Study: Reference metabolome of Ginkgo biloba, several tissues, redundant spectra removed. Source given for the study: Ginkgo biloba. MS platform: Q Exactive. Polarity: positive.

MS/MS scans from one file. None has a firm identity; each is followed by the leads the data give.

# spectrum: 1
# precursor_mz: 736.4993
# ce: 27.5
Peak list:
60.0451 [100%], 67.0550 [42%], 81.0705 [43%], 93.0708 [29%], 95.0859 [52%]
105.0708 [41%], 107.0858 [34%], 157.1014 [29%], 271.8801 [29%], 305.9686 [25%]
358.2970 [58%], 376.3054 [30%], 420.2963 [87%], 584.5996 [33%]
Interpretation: Tentative composition C41H70NO10+. Estimated probability 0.70.
Assigned peaks: m/z 67.0550 C5H7+ | m/z 81.0705 C6H9+ | m/z 93.0708 C7H9+ | m/z 95.0859 C7H11+ | m/z 105.0708 C8H9+ | m/z 107.0858 C8H11+ | m/z 157.1014 C12H13+ | m/z 376.3054 C20H42NO5+ | m/z 420.2963 C21H42NO7+

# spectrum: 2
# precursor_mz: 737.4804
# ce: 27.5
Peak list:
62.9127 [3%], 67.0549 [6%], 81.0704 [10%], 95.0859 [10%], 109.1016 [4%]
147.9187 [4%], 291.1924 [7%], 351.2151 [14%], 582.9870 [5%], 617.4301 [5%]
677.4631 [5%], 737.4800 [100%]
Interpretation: By mass alone: 109.1016 C8H13+, 95.0859 C7H11+, 81.0704 C6H9+. Formula: undetermined. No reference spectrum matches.

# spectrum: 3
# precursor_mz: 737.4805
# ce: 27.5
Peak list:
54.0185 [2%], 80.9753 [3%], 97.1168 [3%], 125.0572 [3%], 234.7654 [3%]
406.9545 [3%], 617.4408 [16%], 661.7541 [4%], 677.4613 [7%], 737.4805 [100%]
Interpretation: Tentative composition C39H70NaO11+. Estimated probability 0.77.
Assigned peaks: m/z 125.0572 C5H10NaO2+ | m/z 677.4613 C37H66NaO9+ loss of C2H4O2 | m/z 737.4805 precursor

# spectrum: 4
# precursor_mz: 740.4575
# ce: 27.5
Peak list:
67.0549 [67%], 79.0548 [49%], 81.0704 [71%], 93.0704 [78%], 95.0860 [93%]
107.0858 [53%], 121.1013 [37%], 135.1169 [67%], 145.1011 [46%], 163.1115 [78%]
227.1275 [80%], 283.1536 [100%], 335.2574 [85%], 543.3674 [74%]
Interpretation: Tentative composition C39H66NO12+. Estimated probability 0.64.
Assigned peaks: m/z 67.0549 C5H7+ | m/z 79.0548 C6H7+ | m/z 81.0704 C6H9+ | m/z 93.0704 C7H9+ | m/z 95.0860 C7H11+ | m/z 107.0858 C8H11+ | m/z 121.1013 C9H13+ | m/z 135.1169 C10H15+ | m/z 145.1011 C11H13+ | m/z 163.1115 C11H15O+ | m/z 227.1275 C12H19O4+ | m/z 283.1536 C15H23O5+ | m/z 335.2574 C21H35O3+ | m/z 543.3674 C33H51O6+

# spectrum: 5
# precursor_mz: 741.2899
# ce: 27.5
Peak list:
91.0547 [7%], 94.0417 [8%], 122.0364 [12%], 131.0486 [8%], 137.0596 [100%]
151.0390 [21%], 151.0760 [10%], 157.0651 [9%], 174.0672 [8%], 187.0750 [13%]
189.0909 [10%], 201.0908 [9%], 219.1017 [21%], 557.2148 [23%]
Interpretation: By mass alone: 151.0760 C9H11O2+, 91.0547 C7H7+. Formula: undetermined. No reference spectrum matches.

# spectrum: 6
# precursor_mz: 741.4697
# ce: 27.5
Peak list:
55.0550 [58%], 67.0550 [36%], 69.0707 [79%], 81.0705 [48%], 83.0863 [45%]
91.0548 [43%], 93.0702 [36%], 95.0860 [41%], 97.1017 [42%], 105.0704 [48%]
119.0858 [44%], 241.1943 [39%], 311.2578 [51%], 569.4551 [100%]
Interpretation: The ion is C40H70O10P+. Class: Glycerophospholipids. Estimated probability 0.96.
Assigned peaks: m/z 55.0550 C4H7+ | m/z 67.0550 C5H7+ | m/z 69.0707 C5H9+ | m/z 81.0705 C6H9+ | m/z 83.0863 C6H11+ | m/z 91.0548 C7H7+ | m/z 93.0702 C7H9+ | m/z 95.0860 C7H11+ | m/z 97.1017 C7H13+ | m/z 105.0704 C8H9+ | m/z 119.0858 C9H11+ | m/z 311.2578 C19H35O3+

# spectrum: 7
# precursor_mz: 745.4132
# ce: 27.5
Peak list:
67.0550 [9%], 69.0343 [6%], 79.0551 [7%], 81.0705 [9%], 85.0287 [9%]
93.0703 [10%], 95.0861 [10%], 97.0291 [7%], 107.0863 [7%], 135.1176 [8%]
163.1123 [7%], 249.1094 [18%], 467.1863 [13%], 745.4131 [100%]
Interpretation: C39H62NaO12+; most likely C39H62O12 as [M+Na]+. No structure assigned. Estimated probability 0.76.
Assigned peaks: m/z 67.0550 C5H7+ | m/z 69.0343 C4H5O+ | m/z 79.0551 C6H7+ | m/z 81.0705 C6H9+ | m/z 85.0287 C4H5O2+ | m/z 93.0703 C7H9+ | m/z 95.0861 C7H11+ | m/z 97.0291 C5H5O2+ | m/z 107.0863 C8H11+ | m/z 135.1176 C10H15+ | m/z 163.1123 C11H15O+ | m/z 249.1094 C12H18NaO4+ | m/z 745.4131 precursor

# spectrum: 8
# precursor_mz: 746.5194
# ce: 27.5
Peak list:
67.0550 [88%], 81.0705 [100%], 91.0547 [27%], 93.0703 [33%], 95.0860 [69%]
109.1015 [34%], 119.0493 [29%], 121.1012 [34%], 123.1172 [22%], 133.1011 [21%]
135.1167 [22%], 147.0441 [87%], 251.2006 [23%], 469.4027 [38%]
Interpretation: By mass alone: 135.1167 C10H15+, 133.1011 C10H13+, 123.1172 C9H15+, 121.1012 C9H13+, 109.1015 C8H13+, 95.0860 C7H11+, 93.0703 C7H9+, 91.0547 C7H7+, 81.0705 C6H9+. Commonly read as 91.0547 (benzyl or tropylium), though other structures fit. Formula: undetermined. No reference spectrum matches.

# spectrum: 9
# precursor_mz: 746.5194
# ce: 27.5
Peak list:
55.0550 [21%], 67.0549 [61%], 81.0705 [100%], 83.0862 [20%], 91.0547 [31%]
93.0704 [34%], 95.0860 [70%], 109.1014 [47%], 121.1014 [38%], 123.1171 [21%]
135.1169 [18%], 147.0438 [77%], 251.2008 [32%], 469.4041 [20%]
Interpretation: Candidate ion formulas, none certain: C43H72NO9+ (78% of fragment height). Top candidate: [M+H]+ of C43H71NO9. Assuming C43H72NO9+: fragments: 469.4041 C32H53O2+, 251.2008 C16H27O2+, 147.0438 C9H7O2+, 135.1169 C10H15+, 123.1171 C9H15+, 121.1014 C9H13+, 109.1014 C8H13+, 95.0860 C7H11+, 93.0704 C7H9+, 91.0547 C7H7+, 83.0862 C6H11+, 81.0705 C6H9+, 67.0549 C5H7+, 55.0550 C4H7+. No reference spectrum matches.

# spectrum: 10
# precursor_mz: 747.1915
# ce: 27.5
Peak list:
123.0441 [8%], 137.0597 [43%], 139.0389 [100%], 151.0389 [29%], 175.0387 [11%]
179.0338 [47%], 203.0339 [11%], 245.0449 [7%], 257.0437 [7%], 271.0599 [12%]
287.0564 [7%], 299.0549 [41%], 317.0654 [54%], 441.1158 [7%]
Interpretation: C38H35O16+; most likely C38H34O16 as [M+H]+. No structure assigned. Estimated probability 0.77.
Assigned peaks: m/z 123.0441 C7H7O2+ | m/z 137.0597 C8H9O2+ | m/z 139.0389 C7H7O3+ | m/z 151.0389 C8H7O3+ | m/z 175.0387 C10H7O3+ | m/z 179.0338 C9H7O4+ | m/z 203.0339 C11H7O4+ | m/z 245.0449 C13H9O5+ | m/z 271.0599 C15H11O5+ | m/z 299.0549 C16H11O6+ | m/z 317.0654 C16H13O7+

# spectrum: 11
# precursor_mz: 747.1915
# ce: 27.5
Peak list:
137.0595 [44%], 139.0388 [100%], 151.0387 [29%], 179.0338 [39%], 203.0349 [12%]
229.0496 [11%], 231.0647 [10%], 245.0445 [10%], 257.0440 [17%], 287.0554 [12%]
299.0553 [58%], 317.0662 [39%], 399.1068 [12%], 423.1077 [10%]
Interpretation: C38H35O16+; most likely C38H34O16 as [M+H]+. No structure assigned. Estimated probability 0.77.
Assigned peaks: m/z 137.0595 C8H9O2+ | m/z 139.0388 C7H7O3+ | m/z 151.0387 C8H7O3+ | m/z 179.0338 C9H7O4+ | m/z 203.0349 C11H7O4+ | m/z 229.0496 C13H9O4+ | m/z 231.0647 C13H11O4+ | m/z 245.0445 C13H9O5+ | m/z 257.0440 C14H9O5+ | m/z 287.0554 C15H11O6+ | m/z 299.0553 C16H11O6+ | m/z 317.0662 C16H13O7+ | m/z 399.1068 C21H19O8+ | m/z 423.1077 C23H19O8+

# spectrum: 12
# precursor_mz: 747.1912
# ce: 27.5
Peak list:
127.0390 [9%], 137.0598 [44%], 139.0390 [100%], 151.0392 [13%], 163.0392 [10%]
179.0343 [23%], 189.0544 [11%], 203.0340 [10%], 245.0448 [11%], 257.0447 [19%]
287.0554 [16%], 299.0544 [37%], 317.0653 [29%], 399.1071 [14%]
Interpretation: C38H35O16+; most likely C38H34O16 as [M+H]+. No structure assigned. Estimated probability 0.77.
Assigned peaks: m/z 127.0390 C6H7O3+ | m/z 137.0598 C8H9O2+ | m/z 139.0390 C7H7O3+ | m/z 151.0392 C8H7O3+ | m/z 163.0392 C9H7O3+ | m/z 179.0343 C9H7O4+ | m/z 189.0544 C11H9O3+ | m/z 203.0340 C11H7O4+ | m/z 245.0448 C13H9O5+ | m/z 257.0447 C14H9O5+ | m/z 287.0554 C15H11O6+ | m/z 317.0653 C16H13O7+ | m/z 399.1071 C21H19O8+

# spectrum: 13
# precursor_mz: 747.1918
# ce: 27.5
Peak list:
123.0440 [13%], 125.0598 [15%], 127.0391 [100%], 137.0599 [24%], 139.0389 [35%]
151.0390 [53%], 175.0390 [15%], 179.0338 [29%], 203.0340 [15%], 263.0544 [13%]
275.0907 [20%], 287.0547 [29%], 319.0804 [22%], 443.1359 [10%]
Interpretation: Tentative composition C38H35O16+. Estimated probability 0.59.
Assigned peaks: m/z 123.0440 C7H7O2+ | m/z 125.0598 C7H9O2+ | m/z 127.0391 C6H7O3+ | m/z 137.0599 C8H9O2+ | m/z 139.0389 C7H7O3+ | m/z 151.0390 C8H7O3+ | m/z 175.0390 C10H7O3+ | m/z 179.0338 C9H7O4+ | m/z 203.0340 C11H7O4+ | m/z 263.0544 C13H11O6+ | m/z 287.0547 C15H11O6+

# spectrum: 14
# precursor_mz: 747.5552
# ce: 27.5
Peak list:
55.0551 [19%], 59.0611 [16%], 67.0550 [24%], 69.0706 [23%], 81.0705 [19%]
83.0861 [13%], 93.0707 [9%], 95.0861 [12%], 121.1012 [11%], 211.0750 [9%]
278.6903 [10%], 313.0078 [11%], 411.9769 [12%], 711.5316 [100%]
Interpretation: By mass alone: 121.1012 C9H13+, 95.0861 C7H11+, 83.0861 C6H11+. Formula: undetermined. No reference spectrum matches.

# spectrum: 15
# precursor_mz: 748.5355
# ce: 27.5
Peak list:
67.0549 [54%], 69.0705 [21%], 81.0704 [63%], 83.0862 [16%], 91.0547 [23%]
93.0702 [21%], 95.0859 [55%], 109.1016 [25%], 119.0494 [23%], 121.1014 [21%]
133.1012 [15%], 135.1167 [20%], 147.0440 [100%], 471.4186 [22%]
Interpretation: C43H74NO9+; most likely C43H70O9 as [M+NH4]+. No structure assigned. Estimated probability 0.81.
Assigned peaks: m/z 67.0549 C5H7+ | m/z 69.0705 C5H9+ | m/z 81.0704 C6H9+ | m/z 83.0862 C6H11+ | m/z 91.0547 C7H7+ | m/z 93.0702 C7H9+ | m/z 95.0859 C7H11+ | m/z 109.1016 C8H13+ | m/z 119.0494 C8H7O+ | m/z 121.1014 C9H13+ | m/z 133.1012 C10H13+ | m/z 135.1167 C10H15+ | m/z 147.0440 C9H7O2+ | m/z 471.4186 C32H55O2+

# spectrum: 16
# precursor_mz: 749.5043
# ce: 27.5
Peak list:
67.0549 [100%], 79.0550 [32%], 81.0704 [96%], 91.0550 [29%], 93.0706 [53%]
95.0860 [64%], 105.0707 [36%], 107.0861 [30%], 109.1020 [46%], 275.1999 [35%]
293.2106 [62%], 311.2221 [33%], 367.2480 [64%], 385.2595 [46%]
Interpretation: Tentative composition C39H73O13+.
Assigned peaks: m/z 67.0549 C5H7+ | m/z 79.0550 C6H7+ | m/z 81.0704 C6H9+ | m/z 91.0550 C7H7+ | m/z 93.0706 C7H9+ | m/z 95.0860 C7H11+ | m/z 105.0707 C8H9+ | m/z 107.0861 C8H11+ | m/z 109.1020 C8H13+ | m/z 275.1999 C18H27O2+ | m/z 293.2106 C18H29O3+ | m/z 311.2221 C18H31O4+ | m/z 367.2480 C21H35O5+ | m/z 385.2595 C21H37O6+

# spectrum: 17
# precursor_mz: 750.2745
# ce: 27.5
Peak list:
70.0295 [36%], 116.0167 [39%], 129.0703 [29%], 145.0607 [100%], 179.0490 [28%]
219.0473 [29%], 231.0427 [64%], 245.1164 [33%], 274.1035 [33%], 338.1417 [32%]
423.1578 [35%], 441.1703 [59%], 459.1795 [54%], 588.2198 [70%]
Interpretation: By mass alone: 145.0607 C5H9N2O3+, 129.0703 C10H9+. Formula: undetermined. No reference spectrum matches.

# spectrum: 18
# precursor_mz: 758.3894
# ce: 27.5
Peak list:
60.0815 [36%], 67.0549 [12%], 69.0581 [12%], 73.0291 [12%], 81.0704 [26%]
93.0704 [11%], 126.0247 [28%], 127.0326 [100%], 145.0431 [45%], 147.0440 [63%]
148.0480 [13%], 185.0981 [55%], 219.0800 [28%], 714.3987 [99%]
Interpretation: By mass alone: 93.0704 C7H9+, 81.0704 C6H9+. Formula: undetermined. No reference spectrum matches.

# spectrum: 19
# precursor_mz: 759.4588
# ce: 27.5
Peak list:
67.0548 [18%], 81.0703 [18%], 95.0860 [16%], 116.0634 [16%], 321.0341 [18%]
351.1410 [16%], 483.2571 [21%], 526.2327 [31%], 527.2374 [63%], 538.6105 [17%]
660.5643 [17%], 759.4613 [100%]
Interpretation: By mass alone: 95.0860 C7H11+, 81.0703 C6H9+, 67.0548 C5H7+. Formula: undetermined. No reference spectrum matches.

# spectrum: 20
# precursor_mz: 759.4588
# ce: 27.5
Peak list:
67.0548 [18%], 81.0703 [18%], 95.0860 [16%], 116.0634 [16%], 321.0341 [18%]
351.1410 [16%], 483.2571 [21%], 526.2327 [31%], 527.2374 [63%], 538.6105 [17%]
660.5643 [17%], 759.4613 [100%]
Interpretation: By mass alone: 95.0860 C7H11+, 81.0703 C6H9+, 67.0548 C5H7+. Formula: undetermined. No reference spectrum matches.

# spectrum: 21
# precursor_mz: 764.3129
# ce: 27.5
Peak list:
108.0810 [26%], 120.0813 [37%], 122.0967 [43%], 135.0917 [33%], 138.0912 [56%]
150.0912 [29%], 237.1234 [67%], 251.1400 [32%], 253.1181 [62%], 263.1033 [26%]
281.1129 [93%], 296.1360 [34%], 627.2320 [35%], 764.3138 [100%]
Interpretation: By mass alone: 150.0912 C9H12NO+, 138.0912 C8H12NO+, 135.0917 C8H11N2+, 122.0967 C8H12N+, 120.0813 C8H10N+, 108.0810 C7H10N+. Commonly read as 120.0813 (phenylalanine immonium), though other structures fit. Formula: undetermined. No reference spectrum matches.

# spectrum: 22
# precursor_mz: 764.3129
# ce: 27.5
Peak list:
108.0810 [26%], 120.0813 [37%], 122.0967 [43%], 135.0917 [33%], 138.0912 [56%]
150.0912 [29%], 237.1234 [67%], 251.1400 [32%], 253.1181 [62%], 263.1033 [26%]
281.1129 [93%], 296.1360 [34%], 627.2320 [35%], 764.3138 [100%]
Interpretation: By mass alone: 150.0912 C9H12NO+, 138.0912 C8H12NO+, 135.0917 C8H11N2+, 122.0967 C8H12N+, 120.0813 C8H10N+, 108.0810 C7H10N+. Commonly read as 120.0813 (phenylalanine immonium), though other structures fit. Formula: undetermined. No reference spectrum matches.

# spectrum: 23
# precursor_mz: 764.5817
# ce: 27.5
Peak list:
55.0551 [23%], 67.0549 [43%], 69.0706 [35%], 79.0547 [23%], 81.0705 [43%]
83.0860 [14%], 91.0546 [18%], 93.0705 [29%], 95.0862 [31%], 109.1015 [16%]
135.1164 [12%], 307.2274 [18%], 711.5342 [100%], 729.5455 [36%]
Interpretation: Neutral losses: H2O + NH3 to 729.5455. By mass alone: 109.1015 C8H13+, 95.0862 C7H11+, 93.0705 C7H9+, 91.0546 C7H7+, 83.0860 C6H11+, 81.0705 C6H9+, 79.0547 C6H7+. Commonly read as 91.0546 (benzyl or tropylium), though other structures fit. Formula: undetermined. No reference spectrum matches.

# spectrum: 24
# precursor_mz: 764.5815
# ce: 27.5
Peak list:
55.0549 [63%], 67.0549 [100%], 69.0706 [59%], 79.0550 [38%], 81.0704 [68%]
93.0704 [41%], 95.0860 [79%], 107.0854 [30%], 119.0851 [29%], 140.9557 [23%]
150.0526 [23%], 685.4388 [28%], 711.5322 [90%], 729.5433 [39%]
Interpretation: By mass alone: 107.0854 C8H11+, 95.0860 C7H11+, 93.0704 C7H9+, 81.0704 C6H9+. Formula: undetermined. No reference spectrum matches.

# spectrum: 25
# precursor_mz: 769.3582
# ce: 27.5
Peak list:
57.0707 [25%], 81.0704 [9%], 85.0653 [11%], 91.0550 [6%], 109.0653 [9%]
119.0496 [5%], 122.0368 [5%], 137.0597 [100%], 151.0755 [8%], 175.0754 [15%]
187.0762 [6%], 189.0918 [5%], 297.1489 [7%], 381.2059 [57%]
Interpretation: By mass alone: 151.0755 C9H11O2+, 109.0653 C7H9O+, 85.0653 C5H9O+, 81.0704 C6H9+. Formula: undetermined. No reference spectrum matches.

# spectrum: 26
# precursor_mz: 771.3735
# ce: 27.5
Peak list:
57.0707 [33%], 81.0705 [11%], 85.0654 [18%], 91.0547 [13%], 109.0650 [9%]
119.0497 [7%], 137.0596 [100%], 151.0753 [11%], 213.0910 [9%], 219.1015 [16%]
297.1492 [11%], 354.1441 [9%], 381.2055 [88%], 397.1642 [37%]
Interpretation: By mass alone: 109.0650 C7H9O+, 91.0547 C7H7+, 85.0654 C5H9O+, 81.0705 C6H9+. Formula: undetermined. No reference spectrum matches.

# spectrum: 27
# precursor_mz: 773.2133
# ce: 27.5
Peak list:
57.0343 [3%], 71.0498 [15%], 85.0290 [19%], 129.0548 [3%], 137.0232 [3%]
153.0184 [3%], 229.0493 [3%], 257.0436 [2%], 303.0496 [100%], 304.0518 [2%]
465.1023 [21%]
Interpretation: C33H41O21+; most likely C33H40O21 as [M+H]+. No structure assigned. Class: Flavonoids. Estimated probability 0.99.
Candidates for C33H40O21 [M+H]+, with the chance of each: CC1OC(OC2C(Oc3c(-c4ccc(O)c(O)c4)oc4cc(OC5OC(CO)C(O)C(O)C5O)cc(O)c4c3=O)OC(CO)C(O)C2O)C(O)C(O)C1O 0.08 | CC1OC(OCC2OC(Oc3c(-c4ccc(O)cc4)oc4cc(O)c(OC5OC(CO)C(O)C(O)C5O)c(O)c4c3=O)C(O)C(O)C2O)C(O)C(O)C1O 0.04 | CC1OC(OCC2OC(Oc3cc(O)c4c(=O)c(OC5OC(CO)C(O)C(O)C5O)c(-c5ccc(O)c(O)c5)oc4c3)C(O)C(O)C2O)C(O)C(O)C1O 0.03 | not listed 0.85
Assigned peaks: m/z 71.0498 C4H7O+ | m/z 85.0290 C4H5O2+ | m/z 303.0496 C15H11O7+ | m/z 465.1023 C21H21O12+

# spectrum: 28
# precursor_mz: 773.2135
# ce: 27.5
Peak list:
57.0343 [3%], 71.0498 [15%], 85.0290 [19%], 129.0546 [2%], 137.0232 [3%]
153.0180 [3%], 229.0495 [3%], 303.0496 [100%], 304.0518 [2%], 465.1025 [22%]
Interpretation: C33H41O21+; most likely C33H40O21 as [M+H]+. No structure assigned. Class: Flavonoids. Estimated probability 0.99.
Candidates for C33H40O21 [M+H]+, with the chance of each: CC1OC(OC2C(Oc3c(-c4ccc(O)c(O)c4)oc4cc(OC5OC(CO)C(O)C(O)C5O)cc(O)c4c3=O)OC(CO)C(O)C2O)C(O)C(O)C1O 0.08 | CC1OC(OCC2OC(Oc3c(-c4ccc(O)cc4)oc4cc(O)c(OC5OC(CO)C(O)C(O)C5O)c(O)c4c3=O)C(O)C(O)C2O)C(O)C(O)C1O 0.04 | CC1OC(OCC2OC(Oc3cc(O)c4c(=O)c(OC5OC(CO)C(O)C(O)C5O)c(-c5ccc(O)c(O)c5)oc4c3)C(O)C(O)C2O)C(O)C(O)C1O 0.03 | not listed 0.85
Assigned peaks: m/z 71.0498 C4H7O+ | m/z 85.0290 C4H5O2+ | m/z 303.0496 C15H11O7+ | m/z 465.1025 C21H21O12+

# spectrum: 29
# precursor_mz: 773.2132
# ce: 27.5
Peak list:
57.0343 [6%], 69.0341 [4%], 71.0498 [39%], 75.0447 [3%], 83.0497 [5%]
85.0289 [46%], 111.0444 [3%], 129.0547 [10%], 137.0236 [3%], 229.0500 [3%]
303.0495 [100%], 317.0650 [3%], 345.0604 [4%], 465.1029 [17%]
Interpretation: C33H41O21+; most likely C33H40O21 as [M+H]+. No structure assigned. Class: Flavonoids. Estimated probability 0.96.
Candidates for C33H40O21 [M+H]+, with the chance of each: CC1OC(OC2C(Oc3c(-c4ccc(O)c(O)c4)oc4cc(OC5OC(CO)C(O)C(O)C5O)cc(O)c4c3=O)OC(CO)C(O)C2O)C(O)C(O)C1O 0.08 | CC1OC(OCC2OC(Oc3c(-c4ccc(O)cc4)oc4cc(O)c(OC5OC(CO)C(O)C(O)C5O)c(O)c4c3=O)C(O)C(O)C2O)C(O)C(O)C1O 0.04 | CC1OC(OCC2OC(Oc3cc(O)c4c(=O)c(OC5OC(CO)C(O)C(O)C5O)c(-c5ccc(O)c(O)c5)oc4c3)C(O)C(O)C2O)C(O)C(O)C1O 0.03 | not listed 0.85
Assigned peaks: m/z 57.0343 C3H5O+ | m/z 69.0341 C4H5O+ | m/z 71.0498 C4H7O+ | m/z 83.0497 C5H7O+ | m/z 85.0289 C4H5O2+ | m/z 129.0547 C6H9O3+ | m/z 303.0495 C15H11O7+ | m/z 465.1029 C21H21O12+
